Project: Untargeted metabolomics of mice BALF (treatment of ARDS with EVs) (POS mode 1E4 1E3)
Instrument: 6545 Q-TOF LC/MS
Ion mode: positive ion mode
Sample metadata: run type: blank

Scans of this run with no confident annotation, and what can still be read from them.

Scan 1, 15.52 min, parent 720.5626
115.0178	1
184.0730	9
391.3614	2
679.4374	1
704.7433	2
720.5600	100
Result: A weak lead: PC 31:0, C39H78NO8P, [M+H]+. Another ion of the same compound would help confirm this.

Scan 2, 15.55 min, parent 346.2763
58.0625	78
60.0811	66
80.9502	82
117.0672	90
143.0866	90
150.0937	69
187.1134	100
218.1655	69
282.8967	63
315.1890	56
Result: Ion formula probably C22H36NO2+. Some main peaks are unassigned, so the spectrum may be mixed.

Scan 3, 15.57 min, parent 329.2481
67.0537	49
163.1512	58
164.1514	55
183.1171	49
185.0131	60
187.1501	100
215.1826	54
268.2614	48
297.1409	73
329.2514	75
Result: No formula scored well. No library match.

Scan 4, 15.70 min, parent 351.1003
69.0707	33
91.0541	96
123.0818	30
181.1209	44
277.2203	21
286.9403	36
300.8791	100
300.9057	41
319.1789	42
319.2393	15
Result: No formula scored well. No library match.

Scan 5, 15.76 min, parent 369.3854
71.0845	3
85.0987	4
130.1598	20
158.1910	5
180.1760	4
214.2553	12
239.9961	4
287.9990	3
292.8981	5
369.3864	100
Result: Fragment formulas: 180.1760 C12H22N+, 158.1910 C10H24N+, 130.1598 C8H20N+, 71.0845 C5H11+. Ion formula probably C23H49N2O+.

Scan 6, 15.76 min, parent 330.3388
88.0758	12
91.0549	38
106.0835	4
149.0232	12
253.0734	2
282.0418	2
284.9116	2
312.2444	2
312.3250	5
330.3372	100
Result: Losses from the precursor: H2O to 312.3250. No formula scored well. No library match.

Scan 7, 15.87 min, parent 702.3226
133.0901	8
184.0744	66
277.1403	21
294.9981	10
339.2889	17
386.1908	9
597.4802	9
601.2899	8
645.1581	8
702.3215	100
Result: Formula candidates: C31H54NNaO13P+ (82% of fragment height). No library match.

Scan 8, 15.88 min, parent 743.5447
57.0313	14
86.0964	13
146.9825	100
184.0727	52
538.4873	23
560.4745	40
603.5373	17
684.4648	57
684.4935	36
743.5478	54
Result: Losses from the precursor: C3H9N to 684.4648. No formula scored well. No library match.

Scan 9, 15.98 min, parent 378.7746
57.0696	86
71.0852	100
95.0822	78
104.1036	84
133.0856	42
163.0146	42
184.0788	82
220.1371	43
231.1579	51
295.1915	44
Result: No formula scored well. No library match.

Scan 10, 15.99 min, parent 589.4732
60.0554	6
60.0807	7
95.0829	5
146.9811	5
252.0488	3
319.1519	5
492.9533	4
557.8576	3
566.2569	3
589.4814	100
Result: No formula scored well. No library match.

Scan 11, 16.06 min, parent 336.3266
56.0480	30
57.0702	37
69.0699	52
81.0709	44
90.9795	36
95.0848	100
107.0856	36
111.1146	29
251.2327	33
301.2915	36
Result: Ion formula probably C22H42NO+.

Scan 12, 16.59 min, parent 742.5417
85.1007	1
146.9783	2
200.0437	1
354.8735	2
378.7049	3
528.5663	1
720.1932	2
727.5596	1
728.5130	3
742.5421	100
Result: No formula scored well. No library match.

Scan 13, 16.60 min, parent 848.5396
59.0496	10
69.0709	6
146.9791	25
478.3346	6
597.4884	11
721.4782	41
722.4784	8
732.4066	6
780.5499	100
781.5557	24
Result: No formula scored well. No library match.

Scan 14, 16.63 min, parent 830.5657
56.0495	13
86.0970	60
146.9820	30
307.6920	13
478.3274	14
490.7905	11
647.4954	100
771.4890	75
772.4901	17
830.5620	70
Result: Losses from the precursor: C3H9N to 771.4890. Ion formula probably C46H82NNaO8P+.

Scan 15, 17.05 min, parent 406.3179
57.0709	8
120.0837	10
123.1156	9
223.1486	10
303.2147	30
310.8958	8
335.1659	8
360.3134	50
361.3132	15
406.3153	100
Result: Losses from the precursor: CH2O2 to 360.3134. Formula candidates: C21H44NO6+ (61% of fragment height). Top candidate: [M+H]+ of C21H43NO6. If C21H44NO6+: fragment formulas: 360.3134 C20H42NO4+, 303.2147 C16H31O5+. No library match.
